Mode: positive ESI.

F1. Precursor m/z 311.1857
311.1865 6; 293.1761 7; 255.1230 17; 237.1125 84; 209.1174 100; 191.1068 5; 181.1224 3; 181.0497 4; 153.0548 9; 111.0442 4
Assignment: C17H27O5+; most likely C17H26O5 as [M+H]+. No structure assigned. (p = 0.83). Elutes at 561 s.
Assigned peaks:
- 311.1865 C17H27O5+ (precursor)
- 255.1230 C13H19O5+ (loss of C4H8)
- 237.1125 C13H17O4+ (loss of C4H10O)
- 209.1174 C12H17O3+
- 191.1068 C12H15O2+
- 181.0497 C9H9O4+
- 153.0548 C8H9O3+
- 111.0442 C6H7O2+

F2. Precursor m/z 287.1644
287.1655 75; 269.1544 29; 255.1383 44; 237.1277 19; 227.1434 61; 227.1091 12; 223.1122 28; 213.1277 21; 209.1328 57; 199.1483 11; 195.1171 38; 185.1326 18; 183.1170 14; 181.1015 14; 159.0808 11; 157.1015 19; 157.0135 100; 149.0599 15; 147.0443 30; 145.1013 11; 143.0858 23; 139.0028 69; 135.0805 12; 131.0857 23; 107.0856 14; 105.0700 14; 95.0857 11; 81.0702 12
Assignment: The ion is C18H23O3+. (p = 0.99). Elutes at 557 s.
Assigned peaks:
- 287.1655 C18H23O3+ (precursor)
- 269.1544 C18H21O2+ (loss of H2O)
- 255.1383 C17H19O2+ (loss of CH4O)
- 237.1277 C17H17O+ (loss of CH6O2)
- 227.1434 C16H19O+ (loss of C2H4O2)
- 223.1122 C16H15O+ (loss of C2H8O2)
- 213.1277 C15H17O+ (loss of C3H6O2)
- 209.1328 C16H17+ (loss of C2H6O3)
- 199.1483 C15H19+ (loss of C3H4O3)
- 195.1171 C15H15+ (loss of C3H8O3)
- 185.1326 C14H17+
- 183.1170 C14H15+
- 181.1015 C14H13+
- 159.0808 C11H11O+
- 157.1015 C12H13+
- 149.0599 C9H9O2+
- 147.0443 C9H7O2+
- 145.1013 C11H13+
- 143.0858 C11H11+
- 135.0805 C9H11O+
- 131.0857 C10H11+
- 107.0856 C8H11+
- 105.0700 C8H9+
- 95.0857 C7H11+
- 81.0702 C6H9+

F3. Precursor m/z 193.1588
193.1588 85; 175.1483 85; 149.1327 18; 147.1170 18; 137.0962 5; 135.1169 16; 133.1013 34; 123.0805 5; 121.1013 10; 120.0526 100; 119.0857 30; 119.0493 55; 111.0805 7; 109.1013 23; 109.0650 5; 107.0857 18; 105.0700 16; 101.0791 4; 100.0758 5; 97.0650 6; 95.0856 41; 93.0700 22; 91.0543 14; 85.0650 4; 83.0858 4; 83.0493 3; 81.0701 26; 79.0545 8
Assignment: The ion is C13H21O+. May be an in-source fragment. (p = 1.00). Elutes at 564 s.
Assigned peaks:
- 193.1588 C13H21O+ (precursor)
- 175.1483 C13H19+ (loss of H2O)
- 149.1327 C11H17+ (loss of C2H4O)
- 147.1170 C11H15+ (loss of C2H6O)
- 137.0962 C9H13O+ (loss of C4H8)
- 135.1169 C10H15+ (loss of C3H6O)
- 133.1013 C10H13+ (loss of C3H8O)
- 123.0805 C8H11O+ (loss of C5H10)
- 121.1013 C9H13+ (loss of C4H8O)
- 119.0857 C9H11+ (loss of C4H10O)
- 111.0805 C7H11O+ (loss of C6H10)
- 109.1013 C8H13+ (loss of C5H8O)
- 109.0650 C7H9O+ (loss of C6H12)
- 107.0857 C8H11+ (loss of C5H10O)
- 105.0700 C8H9+ (loss of C5H12O)
- 97.0650 C6H9O+ (loss of C7H12)
- 95.0856 C7H11+ (loss of C6H10O)
- 93.0700 C7H9+
- 91.0543 C7H7+
- 85.0650 C5H9O+
- 81.0701 C6H9+
- 79.0545 C6H7+

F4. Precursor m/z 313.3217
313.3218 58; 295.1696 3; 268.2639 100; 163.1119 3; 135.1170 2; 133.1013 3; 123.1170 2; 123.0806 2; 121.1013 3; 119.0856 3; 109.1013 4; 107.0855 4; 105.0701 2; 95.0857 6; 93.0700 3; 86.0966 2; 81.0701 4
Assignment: Tentatively N-[3-(dimethylamino)propyl]tetradecanamide, CCCCCCCCCCCCCC(=O)NCCCN(C)C or a related isomer (C19H40N2O, [M+H]+). Likely class: Fatty Acyls. (p = 0.61). Elutes at 574 s.
Assigned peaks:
- 313.3218 C19H41N2O+ (precursor)
- 268.2639 C17H34NO+ (loss of C2H7N)
- 109.1013 C8H13+
- 95.0857 C7H11+
- 81.0701 C6H9+
Possible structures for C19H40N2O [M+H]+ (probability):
- N-[3-(dimethylamino)propyl]tetradecanamide, CCCCCCCCCCCCCC(=O)NCCCN(C)C (0.61)
- none of these (0.39)

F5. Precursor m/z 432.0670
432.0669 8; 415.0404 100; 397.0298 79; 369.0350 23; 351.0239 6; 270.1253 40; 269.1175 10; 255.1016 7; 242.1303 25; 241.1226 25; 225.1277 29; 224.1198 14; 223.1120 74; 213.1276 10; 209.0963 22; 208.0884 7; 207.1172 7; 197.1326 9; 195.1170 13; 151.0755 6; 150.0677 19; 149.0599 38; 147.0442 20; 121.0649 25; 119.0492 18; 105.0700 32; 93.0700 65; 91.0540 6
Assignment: Tentative composition C18H19BrN5O3+. (p = 0.65). Elutes at 569 s.
Assigned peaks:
- 432.0669 C18H19BrN5O3+ (precursor)
- 415.0404 C18H16BrN4O3+ (loss of NH3)
- 397.0298 C18H14BrN4O2+ (loss of H2O + NH3)
- 369.0350 C17H14BrN4O+ (loss of CH5NO2)
- 351.0239 C17H12BrN4+ (loss of CH7NO3)
- 213.1276 C15H17O+
- 209.0963 C15H13O+
- 197.1326 C15H17+
- 195.1170 C15H15+
- 151.0755 C9H11O2+
- 150.0677 C9H10O2+•
- 149.0599 C9H9O2+
- 147.0442 C9H7O2+
- 121.0649 C8H9O+
- 119.0492 C8H7O+
- 105.0700 C8H9+
- 93.0700 C7H9+
- 91.0540 C7H7+

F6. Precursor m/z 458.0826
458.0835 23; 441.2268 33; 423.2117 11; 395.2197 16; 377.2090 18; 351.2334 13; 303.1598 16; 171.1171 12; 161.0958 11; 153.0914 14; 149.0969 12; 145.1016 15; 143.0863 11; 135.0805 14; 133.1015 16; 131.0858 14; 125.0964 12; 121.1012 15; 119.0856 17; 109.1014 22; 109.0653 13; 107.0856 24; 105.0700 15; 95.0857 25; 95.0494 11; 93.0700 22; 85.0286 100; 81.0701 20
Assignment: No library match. Formula: undetermined. Small ions: 171.1171 C13H15+, 161.0958 C11H13O+, 153.0914 C9H13O2+, 145.1016 C11H13+, 135.0805 C9H11O+, 133.1015 C10H13+, 131.0858 C10H11+, 125.0964 C8H13O+, 121.1012 C9H13+, 119.0856 C9H11+, 109.1014 C8H13+, 109.0653 C7H9O+, 107.0856 C8H11+, 105.0700 C8H9+, 95.0857 C7H11+, 95.0494 C6H7O+, 93.0700 C7H9+, 85.0286 C4H5O2+, 81.0701 C6H9+. Elutes at 574 s.

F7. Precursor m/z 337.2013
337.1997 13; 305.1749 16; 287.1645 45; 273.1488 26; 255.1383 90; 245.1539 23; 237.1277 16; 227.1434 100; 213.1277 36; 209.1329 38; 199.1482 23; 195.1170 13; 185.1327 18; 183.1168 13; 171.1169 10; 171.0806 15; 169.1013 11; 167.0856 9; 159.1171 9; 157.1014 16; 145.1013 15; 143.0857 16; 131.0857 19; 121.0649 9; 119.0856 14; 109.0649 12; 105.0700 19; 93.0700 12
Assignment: C19H29O5+; most likely C19H28O5 as [M+H]+. No structure assigned. (p = 0.86). Elutes at 557 s.
Assigned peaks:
- 337.1997 C19H29O5+ (precursor)
- 305.1749 C18H25O4+ (loss of CH4O)
- 287.1645 C18H23O3+ (loss of CH6O2)
- 273.1488 C17H21O3+ (loss of C2H8O2)
- 255.1383 C17H19O2+ (loss of C2H10O3)
- 245.1539 C16H21O2+ (loss of C3H8O3)
- 237.1277 C17H17O+
- 227.1434 C16H19O+
- 209.1329 C16H17+
- 199.1482 C15H19+
- 185.1327 C14H17+
- 183.1168 C14H15+
- 171.1169 C13H15+
- 171.0806 C12H11O+
- 169.1013 C13H13+
- 167.0856 C13H11+
- 159.1171 C12H15+
- 157.1014 C12H13+
- 145.1013 C11H13+
- 143.0857 C11H11+
- 131.0857 C10H11+
- 121.0649 C8H9O+
- 119.0856 C9H11+
- 109.0649 C7H9O+
- 105.0700 C8H9+
- 93.0700 C7H9+

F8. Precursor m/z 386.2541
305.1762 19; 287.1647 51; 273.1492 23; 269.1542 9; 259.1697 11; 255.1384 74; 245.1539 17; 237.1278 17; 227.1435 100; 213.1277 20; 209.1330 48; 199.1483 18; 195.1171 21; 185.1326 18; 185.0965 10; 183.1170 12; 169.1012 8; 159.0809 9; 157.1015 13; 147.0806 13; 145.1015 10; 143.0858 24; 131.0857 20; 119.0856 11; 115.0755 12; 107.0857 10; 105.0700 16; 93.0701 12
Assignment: C20H36NO6+; most likely C20H32O6 as [M+NH4]+. No structure assigned. (p = 0.97). Elutes at 558 s.
Assigned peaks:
- 287.1647 C18H23O3+ (loss of C2H13NO3)
- 273.1492 C17H21O3+
- 269.1542 C18H21O2+
- 259.1697 C17H23O2+
- 255.1384 C17H19O2+
- 209.1330 C16H17+
- 199.1483 C15H19+
- 195.1171 C15H15+
- 185.1326 C14H17+
- 185.0965 C13H13O+
- 183.1170 C14H15+
- 169.1012 C13H13+
- 159.0809 C11H11O+
- 157.1015 C12H13+
- 147.0806 C10H11O+
- 145.1015 C11H13+
- 143.0858 C11H11+
- 131.0857 C10H11+
- 119.0856 C9H11+
- 115.0755 C6H11O2+
- 107.0857 C8H11+
- 105.0700 C8H9+
- 93.0701 C7H9+

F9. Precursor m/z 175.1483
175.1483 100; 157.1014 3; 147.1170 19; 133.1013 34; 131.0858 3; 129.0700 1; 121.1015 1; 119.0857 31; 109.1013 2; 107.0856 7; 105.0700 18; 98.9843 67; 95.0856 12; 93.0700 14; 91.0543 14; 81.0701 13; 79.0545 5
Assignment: The ion is C13H19+. (p = 0.98). Elutes at 565 s.
Assigned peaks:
- 175.1483 C13H19+ (precursor)
- 147.1170 C11H15+ (loss of C2H4)
- 133.1013 C10H13+ (loss of C3H6)
- 119.0857 C9H11+ (loss of C4H8)
- 107.0856 C8H11+ (loss of C5H8)
- 105.0700 C8H9+ (loss of C5H10)
- 95.0856 C7H11+ (loss of C6H8)
- 93.0700 C7H9+ (loss of C6H10)
- 91.0543 C7H7+ (loss of C6H12)
- 81.0701 C6H9+ (loss of C7H10)
- 79.0545 C6H7+ (loss of C7H12)
Possible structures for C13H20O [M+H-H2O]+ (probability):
- Ionone, CC(=O)C=CC1C(C)=CCCC1(C)C (0.10)
- 2,4,7-Tridecatrienal, CCCCCC=CCC=CC=CC=O (0.06)
- CCC=CC=CC=CC=CC(O)CC (in silico) (0.04)
- 6-prop-1-en-2-yl-2,3,4,4a,5,6,7,8-octahydronaphthalen-2-ol, C=C(C)C1CCC2=CC(O)CCC2C1 (0.04)
- C=CC=CCC(O)C=CC=CCCC (in silico) (0.03)
- none of these (0.73)

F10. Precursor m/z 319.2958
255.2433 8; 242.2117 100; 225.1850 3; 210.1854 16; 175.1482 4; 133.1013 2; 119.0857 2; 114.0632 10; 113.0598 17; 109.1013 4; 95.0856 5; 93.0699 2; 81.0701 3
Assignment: Tentative composition C17H39N2O3+. Another ion of the same compound would help confirm this. (p = 0.83). Elutes at 566 s.
Assigned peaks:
- 255.2433 C15H31N2O+ (loss of C2H8O2)
- 242.2117 C14H28NO2+ (loss of C3H11NO)
- 113.0598 C6H9O2+
- 95.0856 C7H11+

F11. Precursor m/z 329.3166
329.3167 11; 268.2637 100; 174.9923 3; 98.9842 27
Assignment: Tentatively N,N-dimethyl-3-(tetradecanoylamino)propan-1-amine oxide, CCCCCCCCCCCCCC(=O)NCCC[N+](C)(C)[O-] or a related isomer (C19H40N2O2, [M+H]+). Likely class: Fatty Acyls. (p = 0.57). Elutes at 572 s.
Assigned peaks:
- 329.3167 C19H41N2O2+ (precursor)
- 268.2637 C17H34NO+ (loss of C2H7NO)
Possible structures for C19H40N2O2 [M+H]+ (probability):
- N,N-dimethyl-3-(tetradecanoylamino)propan-1-amine oxide, CCCCCCCCCCCCCC(=O)NCCC[N+](C)(C)[O-] (0.57)
- none of these (0.43)

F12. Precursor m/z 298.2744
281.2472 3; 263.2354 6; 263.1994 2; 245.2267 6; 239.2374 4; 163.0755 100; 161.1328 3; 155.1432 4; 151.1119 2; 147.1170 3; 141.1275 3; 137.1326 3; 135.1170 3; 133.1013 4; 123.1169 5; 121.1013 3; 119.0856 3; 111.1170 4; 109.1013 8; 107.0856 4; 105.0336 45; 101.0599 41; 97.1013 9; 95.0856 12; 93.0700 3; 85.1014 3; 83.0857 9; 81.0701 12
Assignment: The ion is C18H36NO2+. Elutes at 575 s.

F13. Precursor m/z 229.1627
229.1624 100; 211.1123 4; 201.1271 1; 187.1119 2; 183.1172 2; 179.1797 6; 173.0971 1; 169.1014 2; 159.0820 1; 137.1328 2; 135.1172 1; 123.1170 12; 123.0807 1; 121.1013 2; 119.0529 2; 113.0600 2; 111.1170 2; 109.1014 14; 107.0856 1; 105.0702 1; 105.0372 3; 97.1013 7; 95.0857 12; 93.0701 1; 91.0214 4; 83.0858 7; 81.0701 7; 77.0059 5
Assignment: C13H25OS+; most likely C13H24OS as [M+H]+. No structure assigned. (p = 0.89). Elutes at 557 s.
Assigned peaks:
- 229.1624 C13H25OS+ (precursor)
- 179.1797 C13H23+ (loss of H2OS)
- 137.1328 C10H17+ (loss of C3H8OS)
- 135.1172 C10H15+ (loss of C3H10OS)
- 123.1170 C9H15+
- 123.0807 C8H11O+
- 121.1013 C9H13+
- 119.0529 C5H11OS+
- 111.1170 C8H15+
- 109.1014 C8H13+
- 107.0856 C8H11+
- 105.0702 C8H9+
- 105.0372 C4H9OS+
- 97.1013 C7H13+
- 95.0857 C7H11+
- 93.0701 C7H9+
- 91.0214 C3H7OS+
- 83.0858 C6H11+
- 81.0701 C6H9+
- 77.0059 C2H5OS+

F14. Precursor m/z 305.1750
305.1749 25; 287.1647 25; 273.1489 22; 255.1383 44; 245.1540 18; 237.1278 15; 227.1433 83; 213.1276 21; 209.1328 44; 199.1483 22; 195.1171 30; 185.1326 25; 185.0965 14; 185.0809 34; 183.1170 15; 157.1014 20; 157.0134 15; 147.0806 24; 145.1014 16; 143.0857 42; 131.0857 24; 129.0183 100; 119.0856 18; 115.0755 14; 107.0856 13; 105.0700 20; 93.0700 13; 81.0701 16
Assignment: The ion is C18H25O4+. This scan alone may not settle the call. (p = 0.98). Elutes at 556 s.
Assigned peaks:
- 305.1749 C18H25O4+ (precursor)
- 287.1647 C18H23O3+ (loss of H2O)
- 273.1489 C17H21O3+ (loss of CH4O)
- 255.1383 C17H19O2+ (loss of CH6O2)
- 245.1540 C16H21O2+ (loss of C2H4O2)
- 237.1278 C17H17O+ (loss of CH8O3)
- 227.1433 C16H19O+ (loss of C2H6O3)
- 213.1276 C15H17O+ (loss of C3H8O3)
- 209.1328 C16H17+ (loss of C2H8O4)
- 199.1483 C15H19+
- 195.1171 C15H15+
- 185.1326 C14H17+
- 185.0965 C13H13O+
- 185.0809 C9H13O4+
- 183.1170 C14H15+
- 157.1014 C12H13+
- 147.0806 C10H11O+
- 145.1014 C11H13+
- 143.0857 C11H11+
- 131.0857 C10H11+
- 129.0183 C5H5O4+
- 119.0856 C9H11+
- 115.0755 C6H11O2+
- 107.0856 C8H11+
- 105.0700 C8H9+
- 93.0700 C7H9+
- 81.0701 C6H9+

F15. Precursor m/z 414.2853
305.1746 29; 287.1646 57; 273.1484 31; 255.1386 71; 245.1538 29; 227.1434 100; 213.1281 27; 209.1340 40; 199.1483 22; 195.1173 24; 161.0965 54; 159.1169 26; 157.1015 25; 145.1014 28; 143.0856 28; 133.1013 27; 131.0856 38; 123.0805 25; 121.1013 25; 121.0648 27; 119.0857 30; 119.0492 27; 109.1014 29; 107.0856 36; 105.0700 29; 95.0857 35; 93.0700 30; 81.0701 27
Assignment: C22H40NO6+; most likely C22H36O6 as [M+NH4]+. No structure assigned. This scan alone may not settle the call. (p = 0.89). Elutes at 559 s.
Assigned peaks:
- 227.1434 C16H19O+
- 213.1281 C15H17O+
- 199.1483 C15H19+
- 195.1173 C15H15+
- 161.0965 C11H13O+
- 159.1169 C12H15+
- 157.1015 C12H13+
- 145.1014 C11H13+
- 143.0856 C11H11+
- 133.1013 C10H13+
- 131.0856 C10H11+
- 123.0805 C8H11O+
- 121.1013 C9H13+
- 121.0648 C8H9O+
- 119.0857 C9H11+
- 119.0492 C8H7O+
- 109.1014 C8H13+
- 107.0856 C8H11+
- 105.0700 C8H9+
- 95.0857 C7H11+
- 93.0700 C7H9+
- 81.0701 C6H9+
Possible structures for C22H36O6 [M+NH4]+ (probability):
- CC(C)(C)c1cc(CCC(=O)OCC(CO)(CO)CO)cc(C(C)(C)C)c1O (0.43)
- none of these (0.57)

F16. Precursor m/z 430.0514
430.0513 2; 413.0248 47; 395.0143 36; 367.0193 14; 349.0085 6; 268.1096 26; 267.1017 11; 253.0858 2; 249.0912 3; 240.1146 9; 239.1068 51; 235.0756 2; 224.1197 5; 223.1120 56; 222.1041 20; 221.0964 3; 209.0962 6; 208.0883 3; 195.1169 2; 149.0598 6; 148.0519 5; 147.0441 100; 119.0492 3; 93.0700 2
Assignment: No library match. Ranked ion formulas (unconfirmed): C21H17ClNO5S+, score 0.08. Precursor loses NH3 to 413.0248, H2O + NH3 to 395.0143. Elutes at 572 s.

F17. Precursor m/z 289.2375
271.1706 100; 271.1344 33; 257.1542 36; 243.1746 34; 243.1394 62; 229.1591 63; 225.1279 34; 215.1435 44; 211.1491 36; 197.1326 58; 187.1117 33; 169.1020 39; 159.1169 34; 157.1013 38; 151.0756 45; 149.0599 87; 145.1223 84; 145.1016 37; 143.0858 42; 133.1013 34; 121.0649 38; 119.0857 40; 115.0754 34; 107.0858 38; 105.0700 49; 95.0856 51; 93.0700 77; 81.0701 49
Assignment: Tentative composition C16H33O4+. This scan alone may not settle the call. Elutes at 568 s.

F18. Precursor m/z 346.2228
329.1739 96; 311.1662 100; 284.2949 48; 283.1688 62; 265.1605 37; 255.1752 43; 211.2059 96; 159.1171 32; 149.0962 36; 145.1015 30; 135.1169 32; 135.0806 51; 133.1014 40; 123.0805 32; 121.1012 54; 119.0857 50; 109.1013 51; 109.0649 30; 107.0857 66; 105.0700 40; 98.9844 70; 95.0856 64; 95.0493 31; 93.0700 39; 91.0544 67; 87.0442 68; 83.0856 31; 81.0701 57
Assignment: C17H32NO6+; most likely C17H28O6 as [M+NH4]+. No structure assigned. This scan alone may not settle the call. (p = 0.87). Elutes at 573 s.
Assigned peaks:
- 211.2059 C14H27O+
- 159.1171 C12H15+
- 149.0962 C10H13O+
- 145.1015 C11H13+
- 135.1169 C10H15+
- 135.0806 C9H11O+
- 133.1014 C10H13+
- 123.0805 C8H11O+
- 121.1012 C9H13+
- 119.0857 C9H11+
- 109.1013 C8H13+
- 109.0649 C7H9O+
- 107.0857 C8H11+
- 105.0700 C8H9+
- 95.0856 C7H11+
- 95.0493 C6H7O+
- 93.0700 C7H9+
- 91.0544 C7H7+
- 87.0442 C4H7O2+
- 83.0856 C6H11+
- 81.0701 C6H9+

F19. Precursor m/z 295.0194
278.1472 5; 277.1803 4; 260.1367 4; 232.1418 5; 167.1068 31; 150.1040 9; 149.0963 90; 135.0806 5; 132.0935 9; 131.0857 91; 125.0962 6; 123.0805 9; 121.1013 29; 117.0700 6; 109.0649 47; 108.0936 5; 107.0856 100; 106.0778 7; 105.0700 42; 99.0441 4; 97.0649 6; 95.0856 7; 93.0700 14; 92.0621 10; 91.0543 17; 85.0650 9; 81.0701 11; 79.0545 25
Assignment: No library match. Formula: undetermined. Small ions: 93.0700 C7H9+, 91.0543 C7H7+, 85.0650 C5H9O+, 81.0701 C6H9+, 79.0545 C6H7+. Commonly read as 91.0543 (benzyl or tropylium), though other structures fit. Elutes at 555 s.

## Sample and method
Source given for the study: environmental samples
Instrument: Q Exactive
Study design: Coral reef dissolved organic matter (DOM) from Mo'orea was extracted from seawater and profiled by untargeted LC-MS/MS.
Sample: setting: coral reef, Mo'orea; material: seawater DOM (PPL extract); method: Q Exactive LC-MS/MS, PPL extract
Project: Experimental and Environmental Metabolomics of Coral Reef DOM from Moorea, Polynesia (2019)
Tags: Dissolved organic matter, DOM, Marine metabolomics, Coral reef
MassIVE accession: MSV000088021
